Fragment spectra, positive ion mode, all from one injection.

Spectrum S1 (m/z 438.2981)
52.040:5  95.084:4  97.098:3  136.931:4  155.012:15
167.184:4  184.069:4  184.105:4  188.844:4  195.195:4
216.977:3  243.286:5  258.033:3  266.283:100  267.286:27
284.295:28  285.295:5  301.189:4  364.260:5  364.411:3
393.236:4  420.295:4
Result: Composition C21H45NO6P+; not identified further. This scan alone may not settle the call. (p = 0.94). Eluted at 383 s.
Peak formulas, by exact mass: 364.260 C18H39NO4P+ loss of C3H6O2; 284.295 C18H38NO+; 266.283 C18H36N+

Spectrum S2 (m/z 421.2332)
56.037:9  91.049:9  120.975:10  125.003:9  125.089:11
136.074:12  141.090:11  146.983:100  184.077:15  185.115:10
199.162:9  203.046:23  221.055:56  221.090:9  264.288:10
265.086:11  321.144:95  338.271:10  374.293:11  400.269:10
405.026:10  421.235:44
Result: Tentatively Tri(butoxyethyl)phosphate, CCCCOCCOP(=O)(OCCOCCCC)OCCOCCCC (C18H39O7P, [M+Na]+). Class: Organic phosphoric acids and derivatives. (p = 0.61). Eluted at 387 s.
Peak formulas, by exact mass: 421.235 precursor; 321.144 C12H27NaO6P+; 221.090 C7H19NaO4P+; 221.055 C6H15NaO5P+; 185.115 C8H18NaO3+; 146.983 C2H5NaO4P+; 141.090 C8H13O2+
Candidates for C18H39O7P [M+Na]+, with the chance of each: 0.68 Tri(butoxyethyl)phosphate, CCCCOCCOP(=O)(OCCOCCCC)OCCOCCCC; 0.32 something else

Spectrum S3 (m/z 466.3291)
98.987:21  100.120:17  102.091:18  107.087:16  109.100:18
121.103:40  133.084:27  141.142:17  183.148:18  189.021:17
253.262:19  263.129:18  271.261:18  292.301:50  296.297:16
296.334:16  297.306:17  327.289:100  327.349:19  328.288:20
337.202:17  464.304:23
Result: Ion formula probably C23H49NO6P+. This scan alone may not settle the call. Eluted at 390 s.

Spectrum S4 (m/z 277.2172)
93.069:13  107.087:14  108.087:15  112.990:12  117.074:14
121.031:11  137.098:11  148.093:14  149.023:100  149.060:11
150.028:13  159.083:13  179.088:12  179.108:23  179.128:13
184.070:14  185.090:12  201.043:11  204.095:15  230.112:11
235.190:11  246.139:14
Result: Ion formula probably C18H29O2+. This scan alone may not settle the call. Much of the strong signal is not assigned to this ion. Eluted at 390 s.

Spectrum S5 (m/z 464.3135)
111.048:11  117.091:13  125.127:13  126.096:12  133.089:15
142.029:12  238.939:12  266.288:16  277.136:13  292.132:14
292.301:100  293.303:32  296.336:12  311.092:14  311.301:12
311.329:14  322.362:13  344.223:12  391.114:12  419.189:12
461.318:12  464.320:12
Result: Composition C23H47NO6P+; not identified further. This scan alone may not settle the call. Eluted at 392 s.

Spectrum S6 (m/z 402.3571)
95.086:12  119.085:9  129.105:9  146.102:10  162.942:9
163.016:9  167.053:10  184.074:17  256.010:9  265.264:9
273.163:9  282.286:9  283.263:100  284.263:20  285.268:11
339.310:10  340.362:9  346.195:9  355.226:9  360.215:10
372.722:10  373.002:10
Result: Ion formula probably C23H48NO4+. (p = 0.69). Eluted at 393 s.
Peak formulas, by exact mass: 283.263 C18H35O2+; 119.085 C9H11+; 95.086 C7H11+

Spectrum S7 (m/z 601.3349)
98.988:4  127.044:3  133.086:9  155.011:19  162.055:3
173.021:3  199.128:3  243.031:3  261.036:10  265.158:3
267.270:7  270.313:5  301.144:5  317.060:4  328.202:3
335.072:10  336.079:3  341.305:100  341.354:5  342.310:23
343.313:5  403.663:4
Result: Likely the lipid LPI 18:0 (C27H53O12P, [M+H]+). (p = 0.76). Eluted at 397 s.
Peak formulas, by exact mass: 341.305 C21H41O3+; 335.072 C9H20O11P+; 301.144 C18H21O4+; 261.036 C6H14O9P+; 133.086 C6H13O3+

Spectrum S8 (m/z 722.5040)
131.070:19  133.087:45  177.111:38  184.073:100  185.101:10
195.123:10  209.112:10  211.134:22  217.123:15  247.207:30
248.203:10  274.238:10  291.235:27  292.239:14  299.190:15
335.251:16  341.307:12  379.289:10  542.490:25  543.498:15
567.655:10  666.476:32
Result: No formula scored well. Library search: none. Eluted at 401 s.

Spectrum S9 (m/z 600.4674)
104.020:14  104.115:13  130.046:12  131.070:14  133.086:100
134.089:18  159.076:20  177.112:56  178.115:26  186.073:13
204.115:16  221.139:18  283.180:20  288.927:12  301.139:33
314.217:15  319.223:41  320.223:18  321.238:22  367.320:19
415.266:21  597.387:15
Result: Composition C30H66NO10+; not identified further. This scan alone may not settle the call. Eluted at 404 s.

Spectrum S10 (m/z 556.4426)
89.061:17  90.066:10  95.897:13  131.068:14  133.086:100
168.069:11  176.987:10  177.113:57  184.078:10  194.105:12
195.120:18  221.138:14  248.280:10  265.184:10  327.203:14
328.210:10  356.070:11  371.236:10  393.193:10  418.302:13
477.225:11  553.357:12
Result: Ion C28H62NO9+, likely [M+NH4]+ of C28H58O9; structure open. Eluted at 406 s.

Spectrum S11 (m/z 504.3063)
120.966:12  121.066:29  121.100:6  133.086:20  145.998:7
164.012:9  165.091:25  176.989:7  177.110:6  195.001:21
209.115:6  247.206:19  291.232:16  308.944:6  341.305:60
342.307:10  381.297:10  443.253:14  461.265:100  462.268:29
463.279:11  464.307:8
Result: Likely the lipid LPE 18:0 (C23H48NO7P, [M+Na]+). (p = 0.75). Eluted at 407 s.
Peak formulas, by exact mass: 461.265 C21H43NaO7P+ loss of C2H5N; 443.253 C21H41NaO6P+ loss of C2H7NO; 381.297 C21H42NaO4+; 341.305 C21H41O3+; 247.206 C17H27O+; 209.115 C10H18NaO3+; 195.001 C3H9NaO6P+; 165.091 C10H13O2+; 145.998 C2H6NNaO3P+; 133.086 C6H13O3+

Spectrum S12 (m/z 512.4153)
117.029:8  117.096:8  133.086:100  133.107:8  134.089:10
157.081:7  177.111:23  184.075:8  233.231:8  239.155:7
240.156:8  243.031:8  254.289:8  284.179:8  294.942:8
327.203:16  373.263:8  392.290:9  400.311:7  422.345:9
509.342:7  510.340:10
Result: Ion C26H58NO8+, likely [M+NH4]+ of C26H54O8; structure open. (p = 0.74). Eluted at 407 s.
Peak formulas, by exact mass: 422.345 C22H48NO6+ loss of C4H10O2; 327.203 C14H31O8+; 177.111 C8H17O4+; 133.086 C6H13O3+
Candidates for C26H54O8 [M+NH4]+, with the chance of each: 0.38 Dodecylheptaglycol, CCCCCCCCCCCCOCCOCCOCCOCCOCCOCCOCCO; 0.11 CCCCCCOCCOCCOCCOCCOCCOCCOCCOCCCCCC; 0.04 CCCCCCCCCCCCC(O)COCCOCCOCCOCCOCCOCCO; 0.04 CCCCCCCOCCOCCOCCOCCOCCOCCOCCOCCCCC; 0.04 CCCCCCCOCCOCCOCCOCCOCCOCCOCCOCC(C)CC; 0.39 something else

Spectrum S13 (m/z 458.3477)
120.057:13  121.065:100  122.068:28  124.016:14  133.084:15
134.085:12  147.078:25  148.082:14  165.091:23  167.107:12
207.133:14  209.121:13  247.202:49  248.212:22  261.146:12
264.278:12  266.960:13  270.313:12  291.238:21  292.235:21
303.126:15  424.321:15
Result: Ion formula probably C25H48NO6+. This scan alone may not settle the call. Eluted at 409 s.

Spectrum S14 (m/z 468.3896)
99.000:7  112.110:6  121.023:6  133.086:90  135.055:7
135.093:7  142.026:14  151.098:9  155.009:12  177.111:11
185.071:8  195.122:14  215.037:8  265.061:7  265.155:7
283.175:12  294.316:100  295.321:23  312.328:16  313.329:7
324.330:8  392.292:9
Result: Ion formula probably C24H54NO7+. Eluted at 410 s.

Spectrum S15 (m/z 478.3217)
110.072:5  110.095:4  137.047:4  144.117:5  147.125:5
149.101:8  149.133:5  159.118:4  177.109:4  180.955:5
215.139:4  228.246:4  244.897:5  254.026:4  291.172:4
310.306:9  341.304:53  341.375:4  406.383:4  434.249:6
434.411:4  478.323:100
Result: Fragments with one fitting formula: 149.133 C11H17+, 147.125 C5H15N4O+. No formula scored well. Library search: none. Eluted at 410 s.

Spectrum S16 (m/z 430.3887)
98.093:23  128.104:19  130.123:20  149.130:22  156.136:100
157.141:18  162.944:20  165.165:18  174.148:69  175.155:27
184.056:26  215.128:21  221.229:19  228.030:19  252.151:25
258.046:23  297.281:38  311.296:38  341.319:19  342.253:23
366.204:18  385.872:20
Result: Ion formula probably C25H52NO4+. This scan alone may not settle the call. Eluted at 412 s.

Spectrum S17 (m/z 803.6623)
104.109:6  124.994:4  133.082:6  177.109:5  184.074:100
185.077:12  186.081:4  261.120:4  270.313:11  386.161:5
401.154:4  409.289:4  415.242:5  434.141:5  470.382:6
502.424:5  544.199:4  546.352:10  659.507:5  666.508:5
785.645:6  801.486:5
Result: Ion formula probably C45H92N2O7P+. (p = 0.80). Eluted at 413 s.
Peak formulas, by exact mass: 261.120 C7H22N2O6P+; 184.074 C5H15NO4P+

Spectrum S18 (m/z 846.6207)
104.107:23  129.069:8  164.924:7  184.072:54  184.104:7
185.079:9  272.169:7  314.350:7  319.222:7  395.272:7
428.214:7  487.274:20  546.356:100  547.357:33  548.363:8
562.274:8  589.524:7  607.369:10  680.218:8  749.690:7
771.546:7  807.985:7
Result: Ion formula probably C46H89NO10P+. (p = 0.83). Eluted at 418 s.
Peak formulas, by exact mass: 546.356 C28H53NO7P+; 184.072 C5H15NO4P+; 104.107 C5H14NO+

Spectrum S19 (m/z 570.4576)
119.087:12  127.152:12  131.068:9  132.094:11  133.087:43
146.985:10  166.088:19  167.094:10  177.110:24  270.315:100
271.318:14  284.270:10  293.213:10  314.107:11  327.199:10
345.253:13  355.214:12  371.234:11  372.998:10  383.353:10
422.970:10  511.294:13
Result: Ion formula probably C29H64NO9+. Eluted at 420 s.

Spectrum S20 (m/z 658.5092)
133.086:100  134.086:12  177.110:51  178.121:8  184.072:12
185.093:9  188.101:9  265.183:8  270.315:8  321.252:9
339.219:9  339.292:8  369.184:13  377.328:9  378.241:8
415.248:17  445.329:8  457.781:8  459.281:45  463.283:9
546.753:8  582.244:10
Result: Ion C33H72NO11+, likely [M+NH4]+ of C33H68O11; structure open. (p = 0.75). Eluted at 424 s.
Peak formulas, by exact mass: 459.281 C20H43O11+; 377.328 C21H45O5+; 270.315 C18H40N+; 184.072 C9H12O4+•; 133.086 C6H13O3+
Candidates for C33H68O11 [M+NH4]+, with the chance of each: 0.14 C13-Alcohol-10-ethoxylate, CCCCCCCCCCCCCOCCOCCOCCOCCOCCOCCOCCOCCOCCOCCO; 0.04 CCCCCCCOCCOCCOCCOCCOCC(O)COCCOCCOCCOCCOCCCCCCC; 0.82 something else

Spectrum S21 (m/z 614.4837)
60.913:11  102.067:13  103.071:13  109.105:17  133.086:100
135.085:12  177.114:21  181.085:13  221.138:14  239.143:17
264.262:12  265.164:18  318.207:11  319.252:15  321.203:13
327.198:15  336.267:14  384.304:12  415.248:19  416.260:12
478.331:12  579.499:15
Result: Ion formula probably C31H68NO10+. (p = 0.74). Eluted at 424 s.
Peak formulas, by exact mass: 336.267 C24H34N+; 319.252 C20H33NO2+•; 318.207 C19H28NO3+; 265.164 C12H25O6+; 239.143 C17H19O+; 221.138 C10H21O5+; 181.085 C10H13O3+; 177.114 C11H15NO+•; 133.086 C6H13O3+

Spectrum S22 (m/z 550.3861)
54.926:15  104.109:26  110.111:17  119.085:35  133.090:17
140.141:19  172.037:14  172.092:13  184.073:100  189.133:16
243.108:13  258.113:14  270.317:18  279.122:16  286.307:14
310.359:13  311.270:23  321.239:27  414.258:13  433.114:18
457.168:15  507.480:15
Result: Composition C28H57NO7P+; not identified further. Eluted at 427 s.

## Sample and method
Organism listed for the study: Pseudomonas aeruginosa group
Acquired on: maXis
Setting: pH 5
Material: sputum culture in artificial CF medium
Health: cystic fibrosis
Project: WinCF pH Experiments
Repository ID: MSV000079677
